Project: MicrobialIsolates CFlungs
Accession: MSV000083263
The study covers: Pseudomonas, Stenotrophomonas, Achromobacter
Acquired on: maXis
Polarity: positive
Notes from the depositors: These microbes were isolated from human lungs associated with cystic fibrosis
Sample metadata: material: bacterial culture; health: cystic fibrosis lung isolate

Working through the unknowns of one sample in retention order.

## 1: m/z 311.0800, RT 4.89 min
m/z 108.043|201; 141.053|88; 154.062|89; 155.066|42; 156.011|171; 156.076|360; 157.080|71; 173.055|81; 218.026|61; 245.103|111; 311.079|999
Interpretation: Likely Sulfadimethoxine, COc1cc(NS(=O)(=O)c2ccc(N)cc2)nc(OC)n1 (C12H14N4O4S, [M+H]+). Class: Benzene and substituted derivatives.
Structure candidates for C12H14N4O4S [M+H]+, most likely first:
Sulfadimethoxine, COc1cc(NS(=O)(=O)c2ccc(N)cc2)nc(OC)n1 (0.77)
sulphamoprine, COc1cc(OC)nc(NS(=O)(=O)c2ccc(N)cc2)n1 (0.09)
Sulfadoxine, COc1ncnc(NS(=O)(=O)c2ccc(N)cc2)c1OC (0.05)
not listed (0.09)
Peaks:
m/z 156.011 C6H6NO2S+ (*S(=O)(=O)c1ccc(N)cc1)
m/z 156.076 C6H10N3O2+ (*Nc1cc(OC)nc(OC)n1)
m/z 173.055 C6H9N2O4+
m/z 218.026 C11H8NO2S+
m/z 245.103 C12H13N4O2+
m/z 311.079 C12H15N4O4S+ precursor

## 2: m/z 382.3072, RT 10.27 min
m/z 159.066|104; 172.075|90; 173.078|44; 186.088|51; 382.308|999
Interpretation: Ion formula probably C26H40NO+. This scan alone may not settle the call.

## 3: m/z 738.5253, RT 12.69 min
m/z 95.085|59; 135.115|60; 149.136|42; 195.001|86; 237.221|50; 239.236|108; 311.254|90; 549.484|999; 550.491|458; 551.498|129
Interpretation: Ion formula probably C38H77NO10P+.
Peaks:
m/z 95.085 C7H11+
m/z 135.115 C10H15+
m/z 237.221 C16H29O+
m/z 239.236 C16H31O+
m/z 550.491 C31H69NO4P+

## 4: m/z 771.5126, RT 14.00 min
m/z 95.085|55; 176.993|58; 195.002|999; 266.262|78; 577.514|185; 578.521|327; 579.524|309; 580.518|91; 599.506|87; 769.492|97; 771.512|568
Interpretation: Likely formula C40H77O10P ([M+Na]+, ion C40H77NaO10P+). Class: Glycerophospholipids.
Peaks:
m/z 95.085 C7H11+
m/z 176.993 C3H7NaO5P+
m/z 195.002 C3H9NaO6P+
m/z 771.512 C40H77NaO10P+ precursor

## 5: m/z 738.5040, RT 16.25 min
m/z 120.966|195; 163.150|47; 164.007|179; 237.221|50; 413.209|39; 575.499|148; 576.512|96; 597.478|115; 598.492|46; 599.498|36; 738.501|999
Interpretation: The ion is C39H74NNaO8P+. Class: Glycerophospholipids.
Peaks:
m/z 164.007 C2H8NNaO4P+
m/z 738.501 C39H74NNaO8P+ precursor
